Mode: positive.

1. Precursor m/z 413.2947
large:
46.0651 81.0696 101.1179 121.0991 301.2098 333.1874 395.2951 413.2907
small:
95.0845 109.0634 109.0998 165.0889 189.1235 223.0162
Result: By mass alone: 81.0696 C6H9+, 46.0651 C2H8N+. No formula scored well. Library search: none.

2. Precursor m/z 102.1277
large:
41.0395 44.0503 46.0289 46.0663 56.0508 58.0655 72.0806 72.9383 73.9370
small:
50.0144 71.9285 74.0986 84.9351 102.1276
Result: Precursor loses C4H8 to 46.0663. By mass alone: 72.0806 C4H10N+, 58.0655 C3H8N+. No formula scored well. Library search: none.

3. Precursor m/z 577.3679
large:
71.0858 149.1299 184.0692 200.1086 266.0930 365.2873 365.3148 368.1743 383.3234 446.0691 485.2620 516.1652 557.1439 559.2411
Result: By mass alone: 71.0858 C5H11+. No formula scored well. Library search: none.

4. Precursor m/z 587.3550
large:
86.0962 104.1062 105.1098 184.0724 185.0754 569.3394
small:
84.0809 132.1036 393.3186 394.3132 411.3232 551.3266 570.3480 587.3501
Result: By mass alone: 104.1062 C5H14NO+, 86.0962 C5H12N+, 84.0809 C5H10N+. Possible markers: 104.1062 (choline). No formula scored well. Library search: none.

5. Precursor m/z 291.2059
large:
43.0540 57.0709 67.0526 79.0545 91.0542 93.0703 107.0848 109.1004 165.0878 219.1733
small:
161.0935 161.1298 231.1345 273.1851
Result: Tentative composition C17H27N2O2+. Estimated probability 0.71.
Fragment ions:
  43.0540 C3H7+
  79.0545 C6H7+
  91.0542 C7H7+
  93.0703 C7H9+
  107.0848 C8H11+
  109.1004 C8H13+
  219.1733 C15H23O+ (loss of C2H4N2O)

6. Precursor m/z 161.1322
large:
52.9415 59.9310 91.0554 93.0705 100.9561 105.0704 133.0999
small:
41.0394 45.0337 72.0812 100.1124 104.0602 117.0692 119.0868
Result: Tentative composition C12H17+. Much of the strong signal is not assigned to this ion.

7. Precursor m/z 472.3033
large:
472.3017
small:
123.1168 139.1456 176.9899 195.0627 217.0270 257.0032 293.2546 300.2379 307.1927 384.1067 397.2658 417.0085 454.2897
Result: By mass alone: 123.1168 C9H15+. No formula scored well. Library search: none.

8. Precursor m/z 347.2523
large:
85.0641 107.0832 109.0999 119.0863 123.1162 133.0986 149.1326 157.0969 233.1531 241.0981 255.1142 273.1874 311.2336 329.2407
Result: By mass alone: 149.1326 C11H17+, 123.1162 C9H15+. No formula scored well. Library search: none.

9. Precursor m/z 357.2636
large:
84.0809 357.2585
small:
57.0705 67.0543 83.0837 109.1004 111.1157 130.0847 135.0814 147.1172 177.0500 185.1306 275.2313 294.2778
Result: By mass alone: 147.1172 C11H15+, 109.1004 C8H13+, 84.0809 C5H10N+, 67.0543 C5H7+, 57.0705 C4H9+. Possible markers: 84.0809 (lysine or pipecolate immonium). No formula scored well. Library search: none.

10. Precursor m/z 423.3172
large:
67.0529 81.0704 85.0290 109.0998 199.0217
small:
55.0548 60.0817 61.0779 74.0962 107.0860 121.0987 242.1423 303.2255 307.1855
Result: By mass alone: 107.0860 C8H11+, 85.0290 C4H5O2+, 81.0704 C6H9+, 74.0962 C4H12N+, 55.0548 C4H7+. Possible markers: 85.0290 (the acylcarnitine marker). No formula scored well. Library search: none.

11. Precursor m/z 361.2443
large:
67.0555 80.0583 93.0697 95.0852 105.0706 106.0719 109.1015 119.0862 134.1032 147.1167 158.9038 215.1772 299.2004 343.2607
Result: By mass alone: 147.1167 C11H15+, 109.1015 C8H13+, 105.0706 C8H9+, 95.0852 C7H11+, 93.0697 C7H9+. No formula scored well. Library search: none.

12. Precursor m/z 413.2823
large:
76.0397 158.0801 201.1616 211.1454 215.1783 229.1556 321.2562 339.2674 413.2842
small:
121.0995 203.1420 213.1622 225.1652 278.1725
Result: By mass alone: 76.0397 C2H6NO2+. No formula scored well. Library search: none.

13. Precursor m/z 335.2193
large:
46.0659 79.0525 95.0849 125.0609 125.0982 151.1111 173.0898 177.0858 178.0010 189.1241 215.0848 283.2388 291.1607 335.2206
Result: Tentative composition C20H31O4+. This spectrum alone may not be enough to confirm it. Much of the strong signal is not assigned to this ion.

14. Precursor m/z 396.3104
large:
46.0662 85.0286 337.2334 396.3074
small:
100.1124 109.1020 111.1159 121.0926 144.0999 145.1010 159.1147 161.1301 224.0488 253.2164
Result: Tentative composition C23H42NO4+.

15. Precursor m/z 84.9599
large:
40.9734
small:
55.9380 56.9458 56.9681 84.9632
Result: Reads as inorganic or metal-containing ion. Estimated probability 0.80.

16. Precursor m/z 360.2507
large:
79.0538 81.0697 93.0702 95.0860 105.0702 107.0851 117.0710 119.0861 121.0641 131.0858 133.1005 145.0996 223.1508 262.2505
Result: By mass alone: 133.1005 C10H13+, 131.0858 C10H11+, 119.0861 C9H11+, 107.0851 C8H11+, 105.0702 C8H9+, 95.0860 C7H11+, 93.0702 C7H9+, 81.0697 C6H9+, 79.0538 C6H7+. No formula scored well. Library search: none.

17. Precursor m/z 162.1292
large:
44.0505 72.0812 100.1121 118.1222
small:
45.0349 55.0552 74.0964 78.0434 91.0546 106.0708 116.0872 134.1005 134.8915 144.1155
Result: By mass alone: 100.1121 C6H14N+, 91.0546 C7H7+, 74.0964 C4H12N+. Possible markers: 91.0546 (benzyl or tropylium). No formula scored well. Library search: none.

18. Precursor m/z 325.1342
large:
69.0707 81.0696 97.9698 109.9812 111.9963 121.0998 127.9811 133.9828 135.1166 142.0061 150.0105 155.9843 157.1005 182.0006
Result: By mass alone: 157.1005 C12H13+, 135.1166 C10H15+, 81.0696 C6H9+. No formula scored well. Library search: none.

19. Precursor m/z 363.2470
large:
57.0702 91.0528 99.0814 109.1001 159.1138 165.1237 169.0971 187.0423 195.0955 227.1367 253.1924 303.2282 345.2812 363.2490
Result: By mass alone: 57.0702 C4H9+. No formula scored well. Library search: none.

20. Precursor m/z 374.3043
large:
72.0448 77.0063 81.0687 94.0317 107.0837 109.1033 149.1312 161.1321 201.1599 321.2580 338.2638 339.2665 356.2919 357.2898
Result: Composition C24H40NO2+; not identified further. Much of the strong signal is not assigned to this ion.

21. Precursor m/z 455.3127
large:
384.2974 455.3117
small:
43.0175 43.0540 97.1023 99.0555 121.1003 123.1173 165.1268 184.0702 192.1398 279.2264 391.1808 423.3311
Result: By mass alone: 123.1173 C9H15+, 121.1003 C9H13+, 99.0555 C4H7N2O+, 43.0540 C3H7+, 43.0175 C2H3O+. No formula scored well. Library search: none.

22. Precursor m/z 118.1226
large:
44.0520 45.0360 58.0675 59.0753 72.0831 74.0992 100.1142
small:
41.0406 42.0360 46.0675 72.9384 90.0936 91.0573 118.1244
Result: Tentative composition C6H16NO+. This spectrum alone may not be enough to confirm it. Much of the strong signal is not assigned to this ion.

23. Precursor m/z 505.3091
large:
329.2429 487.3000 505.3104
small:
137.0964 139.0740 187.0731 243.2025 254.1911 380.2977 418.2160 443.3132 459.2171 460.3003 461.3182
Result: Precursor loses H2O to 487.3000. By mass alone: 137.0964 C9H13O+. No formula scored well. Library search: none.

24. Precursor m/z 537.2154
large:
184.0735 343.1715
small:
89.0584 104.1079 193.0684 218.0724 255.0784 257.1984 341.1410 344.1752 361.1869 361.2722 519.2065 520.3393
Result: Precursor loses H2O to 519.2065. Ranked ion formulas (unconfirmed): C28H33N4O5S+ 0.11. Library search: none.

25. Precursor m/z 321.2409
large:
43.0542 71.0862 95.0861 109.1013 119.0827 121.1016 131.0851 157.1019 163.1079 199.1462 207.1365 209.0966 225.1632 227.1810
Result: Composition C20H33O3+; not identified further.

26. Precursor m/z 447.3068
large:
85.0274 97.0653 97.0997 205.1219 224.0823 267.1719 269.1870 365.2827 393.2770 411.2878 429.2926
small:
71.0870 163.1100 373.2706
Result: Precursor loses 2 H2O to 411.2878, 3 H2O to 393.2770. By mass alone: 97.0653 C6H9O+, 85.0274 C4H5O2+. Ranked ion formulas (unconfirmed): C25H44NaO5+ 0.10. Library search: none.

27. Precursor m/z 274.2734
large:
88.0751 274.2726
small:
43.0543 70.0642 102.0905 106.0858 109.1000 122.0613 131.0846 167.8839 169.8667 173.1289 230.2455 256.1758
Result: Composition C16H36NO2+; not identified further.

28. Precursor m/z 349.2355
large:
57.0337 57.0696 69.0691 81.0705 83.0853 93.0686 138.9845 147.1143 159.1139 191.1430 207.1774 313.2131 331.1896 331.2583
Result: Tentative composition C21H33O4+.

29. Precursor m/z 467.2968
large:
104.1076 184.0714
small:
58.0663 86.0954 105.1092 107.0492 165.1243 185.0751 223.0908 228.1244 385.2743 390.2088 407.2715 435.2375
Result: By mass alone: 107.0492 C7H7O+, 104.1076 C5H14NO+. Possible markers: 104.1076 (choline). No formula scored well. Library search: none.

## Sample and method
Sample origin: Homo sapiens
MS platform: 6545 Q-TOF LC/MS
Project: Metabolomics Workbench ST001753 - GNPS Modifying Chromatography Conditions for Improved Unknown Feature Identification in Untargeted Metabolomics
Tags: GNPS
